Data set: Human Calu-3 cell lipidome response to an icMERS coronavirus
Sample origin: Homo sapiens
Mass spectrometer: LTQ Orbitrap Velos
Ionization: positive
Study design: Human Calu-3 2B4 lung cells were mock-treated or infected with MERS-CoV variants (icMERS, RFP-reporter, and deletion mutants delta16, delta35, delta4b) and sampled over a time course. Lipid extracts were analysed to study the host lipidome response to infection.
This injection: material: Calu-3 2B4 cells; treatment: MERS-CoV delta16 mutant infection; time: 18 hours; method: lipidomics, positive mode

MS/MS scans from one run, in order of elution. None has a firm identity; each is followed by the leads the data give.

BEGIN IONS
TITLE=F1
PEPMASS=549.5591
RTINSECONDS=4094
475.509 24
495.551 100 C34H71O+ (loss of C3H2O)
531.562 7
END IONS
Best ion formula, uncertain: C37H73O2+.

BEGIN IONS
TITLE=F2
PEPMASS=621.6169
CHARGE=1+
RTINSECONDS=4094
95.085 100 C7H11+
97.101 50 C7H13+
109.101 67 C8H13+
111.117 26 C8H15+
123.117 40 C9H15+
137.132 17 C10H17+
151.148 13 C11H19+
215.201 7 C13H27O2+
297.279 9 C19H37O2+
340.952 7
END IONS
Best ion formula, uncertain: C41H81O3+.

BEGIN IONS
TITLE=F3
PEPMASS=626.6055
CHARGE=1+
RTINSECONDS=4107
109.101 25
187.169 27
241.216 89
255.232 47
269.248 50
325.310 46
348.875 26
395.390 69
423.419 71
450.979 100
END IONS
By mass alone: 109.101 C8H13+. Formula: undetermined. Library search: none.

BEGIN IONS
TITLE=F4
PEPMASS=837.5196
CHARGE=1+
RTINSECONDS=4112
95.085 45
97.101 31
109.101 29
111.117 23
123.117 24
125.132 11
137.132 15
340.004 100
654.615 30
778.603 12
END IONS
By mass alone: 137.132 C10H17+, 125.132 C9H17+, 123.117 C9H15+, 111.117 C8H15+, 109.101 C8H13+, 97.101 C7H13+, 95.085 C7H11+. Formula: undetermined. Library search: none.

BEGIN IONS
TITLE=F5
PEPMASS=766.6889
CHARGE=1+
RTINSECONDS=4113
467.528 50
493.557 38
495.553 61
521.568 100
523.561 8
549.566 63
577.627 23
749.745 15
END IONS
Ion formula C47H92NO6+; adduct and structure open. A better scan would help confirm this.

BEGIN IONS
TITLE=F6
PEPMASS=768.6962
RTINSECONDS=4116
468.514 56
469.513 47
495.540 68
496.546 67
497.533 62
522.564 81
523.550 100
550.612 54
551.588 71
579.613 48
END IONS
Best ion formula, uncertain: C47H92NO6+. The selected precursor is its M+2 isotope peak.

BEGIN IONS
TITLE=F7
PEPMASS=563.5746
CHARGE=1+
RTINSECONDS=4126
95.085 11 C7H11+
97.101 11 C7H13+
109.101 9 C8H13+
111.117 7 C8H15+
123.117 6 C9H15+
137.133 4 C10H17+
139.112 4 C9H15O+
153.127 4 C10H17O+
509.529 40 C34H69O2+ (loss of C4H6)
563.576 100 C38H75O2+ (precursor)
END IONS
Best ion formula, uncertain: C38H75O2+. A better scan would help confirm this.

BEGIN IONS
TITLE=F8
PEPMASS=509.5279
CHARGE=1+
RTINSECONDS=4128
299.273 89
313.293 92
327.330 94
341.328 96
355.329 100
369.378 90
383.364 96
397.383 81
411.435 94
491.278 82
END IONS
Best ion formula, uncertain: C34H69O2+. Much of the strong signal is not assigned to this ion.

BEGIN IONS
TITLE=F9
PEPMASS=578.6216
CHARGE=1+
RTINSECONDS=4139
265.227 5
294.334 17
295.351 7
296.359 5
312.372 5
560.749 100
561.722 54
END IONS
Ion formula C39H80NO+; adduct and structure open. A better scan would help confirm this.

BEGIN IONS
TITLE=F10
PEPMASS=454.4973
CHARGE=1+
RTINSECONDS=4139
216.232 12 C13H30NO+
282.315 61 C19H40N+ (loss of C11H24O)
283.323 7
284.331 36 C19H42N+ (loss of C11H22O)
300.326 100 C19H42NO+ (loss of C11H22)
352.869 4
454.498 71 C30H64NO+ (precursor)
END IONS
C30H64NO+; most likely C30H64NO as [M]+. No structure assigned.

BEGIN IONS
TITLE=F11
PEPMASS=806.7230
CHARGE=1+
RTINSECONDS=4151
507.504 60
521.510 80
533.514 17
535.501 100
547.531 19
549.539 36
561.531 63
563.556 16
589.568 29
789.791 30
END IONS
Ion formula C50H96NO6+; adduct and structure open. A better scan would help confirm this.

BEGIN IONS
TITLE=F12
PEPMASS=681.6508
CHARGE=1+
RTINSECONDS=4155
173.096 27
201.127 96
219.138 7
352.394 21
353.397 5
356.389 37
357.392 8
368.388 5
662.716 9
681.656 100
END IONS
Tentative formulas, best first: C42H85N2O4+ 0.24. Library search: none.

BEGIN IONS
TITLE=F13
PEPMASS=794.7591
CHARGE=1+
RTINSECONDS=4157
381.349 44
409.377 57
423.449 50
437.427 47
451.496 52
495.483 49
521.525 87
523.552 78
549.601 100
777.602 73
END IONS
Best ion formula, uncertain: C50H100NO5+.

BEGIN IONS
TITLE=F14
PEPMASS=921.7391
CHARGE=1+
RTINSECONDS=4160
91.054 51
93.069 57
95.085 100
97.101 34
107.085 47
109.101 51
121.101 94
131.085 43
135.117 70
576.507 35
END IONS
By mass alone: 135.117 C10H15+, 131.085 C10H11+, 121.101 C9H13+, 109.101 C8H13+, 107.085 C8H11+, 97.101 C7H13+, 95.085 C7H11+, 93.069 C7H9+, 91.054 C7H7+. Commonly read as 91.054 (benzyl or tropylium), though other structures fit. Formula: undetermined. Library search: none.

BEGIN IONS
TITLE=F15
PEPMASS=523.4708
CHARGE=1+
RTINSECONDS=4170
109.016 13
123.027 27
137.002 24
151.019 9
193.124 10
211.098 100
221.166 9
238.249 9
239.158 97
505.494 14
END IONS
Ion formula C33H63O4+; adduct and structure open. A better scan would help confirm this.

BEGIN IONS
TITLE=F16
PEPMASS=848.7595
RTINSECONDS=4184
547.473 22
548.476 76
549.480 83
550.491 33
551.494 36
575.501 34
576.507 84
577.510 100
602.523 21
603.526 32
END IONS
Best ion formula, uncertain: C53H100NO6+. The selected precursor is its M+2 isotope peak.

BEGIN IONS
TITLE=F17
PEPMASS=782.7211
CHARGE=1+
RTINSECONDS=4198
495.504 20
509.531 96
523.530 81
537.558 100 C36H73O2+
551.565 17
565.582 10
723.578 11
END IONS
Best ion formula, uncertain: C48H96NO6+.

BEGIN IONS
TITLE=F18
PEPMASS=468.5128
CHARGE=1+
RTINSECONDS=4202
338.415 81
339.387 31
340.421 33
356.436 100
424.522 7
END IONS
Ion formula C31H66NO+; adduct and structure open. A better scan would help confirm this.

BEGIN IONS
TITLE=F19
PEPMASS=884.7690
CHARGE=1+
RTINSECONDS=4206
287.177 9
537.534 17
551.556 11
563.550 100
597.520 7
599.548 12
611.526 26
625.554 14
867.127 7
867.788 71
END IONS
Best ion formula, uncertain: C56H102NO6+.

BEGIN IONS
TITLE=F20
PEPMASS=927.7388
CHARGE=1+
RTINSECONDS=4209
351.219 18
577.594 14 C39H77O2+
580.618 8
599.554 93
600.543 8
645.558 96
646.545 9
671.577 100 C47H75O2+
672.556 11
909.904 12
END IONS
Best ion formula, uncertain: C59H100NaO6+.

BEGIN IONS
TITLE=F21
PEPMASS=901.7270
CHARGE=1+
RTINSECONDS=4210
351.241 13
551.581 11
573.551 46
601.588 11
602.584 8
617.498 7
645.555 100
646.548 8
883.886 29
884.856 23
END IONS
Best ion formula, uncertain: C57H98NaO6+. A better scan would help confirm this.

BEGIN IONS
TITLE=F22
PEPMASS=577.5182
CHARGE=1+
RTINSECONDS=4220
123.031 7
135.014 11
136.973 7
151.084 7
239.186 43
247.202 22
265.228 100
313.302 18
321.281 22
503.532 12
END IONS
Ion formula C37H69O4+; adduct and structure open. A better scan would help confirm this. Much of the strong signal is not assigned to this ion.

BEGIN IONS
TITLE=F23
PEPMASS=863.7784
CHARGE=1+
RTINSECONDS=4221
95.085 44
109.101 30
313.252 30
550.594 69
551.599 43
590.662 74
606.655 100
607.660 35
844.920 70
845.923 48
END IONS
By mass alone: 109.101 C8H13+, 95.085 C7H11+. Formula: undetermined. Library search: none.

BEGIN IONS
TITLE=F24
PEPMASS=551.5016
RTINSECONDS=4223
95.085 12 C7H11+
97.101 5 C7H13+
109.101 10 C8H13+
111.117 3 C8H15+
123.117 6 C9H15+
135.117 2 C10H15+
137.132 3 C10H17+
211.206 2 C14H27O+
239.237 11 C16H31O+
551.501 100 C35H67O4+ (precursor)
END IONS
Ion formula C35H67O4+; adduct and structure open. Likely class: Glycerolipids.

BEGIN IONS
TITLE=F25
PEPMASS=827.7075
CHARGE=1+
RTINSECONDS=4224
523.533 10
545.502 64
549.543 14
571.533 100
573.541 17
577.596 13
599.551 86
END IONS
Ion formula C51H96NaO6+; adduct and structure open. A better scan would help confirm this.

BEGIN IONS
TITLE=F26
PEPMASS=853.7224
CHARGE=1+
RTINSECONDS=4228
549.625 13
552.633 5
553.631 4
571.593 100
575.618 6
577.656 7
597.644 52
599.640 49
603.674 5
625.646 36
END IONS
Ion formula C53H98NaO6+; adduct and structure open. A better scan would help confirm this.

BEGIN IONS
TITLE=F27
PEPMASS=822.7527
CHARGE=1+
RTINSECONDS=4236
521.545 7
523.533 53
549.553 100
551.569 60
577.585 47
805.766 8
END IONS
Best ion formula, uncertain: C51H100NO6+. A better scan would help confirm this.

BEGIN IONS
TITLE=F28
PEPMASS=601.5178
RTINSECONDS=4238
95.085 88 C7H11+
97.101 27 C7H13+
107.085 22 C8H11+
109.101 60 C8H13+
121.101 44 C9H13+
123.117 33 C9H15+
135.117 39 C10H15+
149.133 25 C11H17+
263.237 26 C18H31O+
601.519 100 C39H69O4+ (precursor)
END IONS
Best ion formula, uncertain: C39H69O4+.

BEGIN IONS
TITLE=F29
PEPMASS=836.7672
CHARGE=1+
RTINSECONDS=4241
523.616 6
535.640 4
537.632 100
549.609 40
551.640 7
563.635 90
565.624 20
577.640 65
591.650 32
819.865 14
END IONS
Ion formula C52H102NO6+; adduct and structure open. A better scan would help confirm this.

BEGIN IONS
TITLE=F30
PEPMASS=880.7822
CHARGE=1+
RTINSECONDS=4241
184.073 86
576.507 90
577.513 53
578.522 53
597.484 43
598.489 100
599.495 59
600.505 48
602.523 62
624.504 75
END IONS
Formula: undetermined. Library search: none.
